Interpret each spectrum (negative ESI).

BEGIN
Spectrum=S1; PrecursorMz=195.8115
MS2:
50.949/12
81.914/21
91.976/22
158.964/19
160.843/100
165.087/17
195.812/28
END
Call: Reads as inorganic or metal-containing ion. Elutes at 6.4 min. Collision energy 53.

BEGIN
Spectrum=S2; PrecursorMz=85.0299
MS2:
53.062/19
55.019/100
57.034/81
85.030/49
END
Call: C4H5O2-; most likely C4H6O2 as [M-H]-. No structure assigned. Elutes at 9.5 min. Collision energy 53.
Fragment ions: 55.019 C3H3O- (loss of CH2O); 57.034 C3H5O- (loss of CO); 85.030 C4H5O2- (precursor)

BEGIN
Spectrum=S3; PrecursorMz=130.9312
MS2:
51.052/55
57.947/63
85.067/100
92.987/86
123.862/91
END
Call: Reads as inorganic or metal-containing ion. The spectrum may be mixed. Elutes at 19.4 min. Collision energy 53.

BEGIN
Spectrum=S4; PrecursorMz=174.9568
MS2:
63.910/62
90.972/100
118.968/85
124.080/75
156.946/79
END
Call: Tentative composition CH5O6P2-. Some main peaks are unassigned, so the spectrum may be mixed. Elutes at 13.4 min. Collision energy 53.

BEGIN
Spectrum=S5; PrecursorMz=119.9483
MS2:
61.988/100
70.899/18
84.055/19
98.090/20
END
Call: Reads as inorganic or metal-containing ion. Elutes at 22.2 min. Collision energy 53.

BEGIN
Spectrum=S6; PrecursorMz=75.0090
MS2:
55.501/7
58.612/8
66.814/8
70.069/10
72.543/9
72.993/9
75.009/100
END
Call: C2H3O3-; most likely C2H4O3 as [M-H]-. No structure assigned. Elutes at 21.9 min. Collision energy 53.

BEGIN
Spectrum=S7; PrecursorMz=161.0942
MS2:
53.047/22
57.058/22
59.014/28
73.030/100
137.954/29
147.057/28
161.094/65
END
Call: No annotation. The spectrum may be mixed. Elutes at 17.7 min. Collision energy 53.

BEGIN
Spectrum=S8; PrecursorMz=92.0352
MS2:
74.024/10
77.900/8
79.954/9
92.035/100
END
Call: Tentative composition C2H6NO3-. Elutes at 11.7 min. Collision energy 53.

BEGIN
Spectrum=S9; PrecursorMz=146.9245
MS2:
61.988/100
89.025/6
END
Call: Reads as inorganic or metal-containing ion. The spectrum may be mixed. Elutes at 22.5 min. Collision energy 53.

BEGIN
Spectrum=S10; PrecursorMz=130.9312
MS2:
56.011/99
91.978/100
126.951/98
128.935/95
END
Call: Reads as inorganic or metal-containing ion. The spectrum may be mixed. Elutes at 24.7 min. Collision energy 53.

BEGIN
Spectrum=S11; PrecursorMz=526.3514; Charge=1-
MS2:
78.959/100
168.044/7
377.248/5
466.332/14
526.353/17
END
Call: Tentatively the lipid LPC O-16:0 (C24H52NO6P, [M+HCOO]-). Elutes at 9.4 min. Collision energy 53.
Fragment ions: 78.959 O3P-; 168.044 C4H11NO4P-; 377.248 C19H38O5P-; 466.332 C23H49NO6P- (loss of C2H4O2); 526.353 C25H53NO8P- (precursor)

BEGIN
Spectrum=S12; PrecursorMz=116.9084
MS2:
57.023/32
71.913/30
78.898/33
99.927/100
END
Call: Reads as inorganic or metal-containing ion. The spectrum may be mixed. Elutes at 12.6 min. Collision energy 53.

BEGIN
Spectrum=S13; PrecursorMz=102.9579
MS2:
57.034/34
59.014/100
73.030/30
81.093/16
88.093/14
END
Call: Unassigned. The spectrum may be mixed. Elutes at 14.6 min. Collision energy 53.

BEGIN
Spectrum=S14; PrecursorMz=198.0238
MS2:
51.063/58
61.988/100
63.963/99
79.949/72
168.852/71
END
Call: Reads as inorganic or metal-containing ion. Elutes at 24.1 min. Collision energy 53.

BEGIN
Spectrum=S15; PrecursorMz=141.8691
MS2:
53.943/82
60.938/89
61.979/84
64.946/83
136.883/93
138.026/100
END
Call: Reads as inorganic or metal-containing ion. Elutes at 26.8 min. Collision energy 53.

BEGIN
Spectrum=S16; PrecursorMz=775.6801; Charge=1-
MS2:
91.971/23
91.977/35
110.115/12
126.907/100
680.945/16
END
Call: Tentative composition C49H91O6-. Some main peaks are unassigned, so the spectrum may be mixed. Elutes at 7.3 min. Collision energy 53.

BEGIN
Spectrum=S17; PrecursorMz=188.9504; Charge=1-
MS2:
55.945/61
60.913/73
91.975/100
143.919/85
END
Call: Reads as inorganic or metal-containing ion. Elutes at 10.6 min. Collision energy 53.

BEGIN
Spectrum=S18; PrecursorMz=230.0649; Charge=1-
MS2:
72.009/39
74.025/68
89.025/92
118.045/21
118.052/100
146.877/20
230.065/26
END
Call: No annotation. Elutes at 11.4 min. Collision energy 53.

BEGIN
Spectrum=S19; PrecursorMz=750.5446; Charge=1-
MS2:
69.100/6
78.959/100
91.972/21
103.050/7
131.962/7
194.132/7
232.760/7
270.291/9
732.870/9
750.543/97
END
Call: Tentative formulas, best first: C43H77NO7P- (45% of fragment height). Elutes at 6.9 min. Collision energy 53.

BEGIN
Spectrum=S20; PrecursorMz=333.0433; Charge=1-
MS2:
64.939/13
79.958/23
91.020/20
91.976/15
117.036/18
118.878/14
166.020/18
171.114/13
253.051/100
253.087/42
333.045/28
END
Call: Mass differences fit SO3 to 253.087. Tentative formulas, best first: C16H13O6S- (53% of fragment height). Elutes at 7.4 min. Collision energy 53.

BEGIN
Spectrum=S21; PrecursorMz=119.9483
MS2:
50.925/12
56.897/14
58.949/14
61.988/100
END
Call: Reads as inorganic or metal-containing ion. Elutes at 25.0 min. Collision energy 53.

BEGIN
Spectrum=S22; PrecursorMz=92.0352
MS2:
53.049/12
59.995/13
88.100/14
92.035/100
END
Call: Tentative composition C2H6NO3-. Elutes at 29.6 min. Collision energy 53.

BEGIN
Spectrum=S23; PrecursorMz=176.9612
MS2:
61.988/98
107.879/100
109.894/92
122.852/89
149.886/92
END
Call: Reads as inorganic or metal-containing ion. The spectrum may be mixed. Elutes at 20.1 min. Collision energy 53.

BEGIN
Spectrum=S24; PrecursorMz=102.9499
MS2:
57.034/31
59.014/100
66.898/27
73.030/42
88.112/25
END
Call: Unknown. The spectrum may be mixed. Elutes at 25.4 min. Collision energy 53.

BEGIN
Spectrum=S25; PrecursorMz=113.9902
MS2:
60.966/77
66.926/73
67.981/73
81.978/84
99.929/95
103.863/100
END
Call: Reads as inorganic or metal-containing ion. Elutes at 13.4 min. Collision energy 53.

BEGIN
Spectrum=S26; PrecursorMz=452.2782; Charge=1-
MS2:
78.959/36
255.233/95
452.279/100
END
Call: Tentatively the lipid LPE 16:0 (C21H44NO7P, [M-H]-). Elutes at 7.9 min. Collision energy 53.
Fragment ions: 78.959 O3P-; 255.233 C16H31O2-; 452.279 C21H43NO7P- (precursor)

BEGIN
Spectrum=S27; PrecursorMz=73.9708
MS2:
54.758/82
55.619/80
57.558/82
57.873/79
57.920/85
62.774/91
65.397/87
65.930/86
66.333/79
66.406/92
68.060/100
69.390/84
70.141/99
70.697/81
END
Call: Reads as inorganic or metal-containing ion. Elutes at 23.6 min. Collision energy 53.

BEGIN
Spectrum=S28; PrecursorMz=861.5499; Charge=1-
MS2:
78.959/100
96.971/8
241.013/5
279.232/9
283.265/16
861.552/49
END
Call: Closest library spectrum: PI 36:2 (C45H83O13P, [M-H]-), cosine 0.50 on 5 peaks; too weak to name it. Elutes at 7.0 min. Collision energy 53.

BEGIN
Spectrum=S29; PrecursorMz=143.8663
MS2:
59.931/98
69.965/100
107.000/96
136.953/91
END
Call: Reads as inorganic or metal-containing ion. Elutes at 28.9 min. Collision energy 53.

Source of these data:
Organism or sample type: Rattus norvegicus
Mass spectrometer: Thermo Q Exactive Orbitrap
Study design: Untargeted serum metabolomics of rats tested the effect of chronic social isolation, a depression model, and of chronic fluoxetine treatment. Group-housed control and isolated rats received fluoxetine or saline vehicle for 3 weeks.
Material: serum
Time: 3 weeks treatment
Treatment: vehicle (saline)
Health: control (group housed)
This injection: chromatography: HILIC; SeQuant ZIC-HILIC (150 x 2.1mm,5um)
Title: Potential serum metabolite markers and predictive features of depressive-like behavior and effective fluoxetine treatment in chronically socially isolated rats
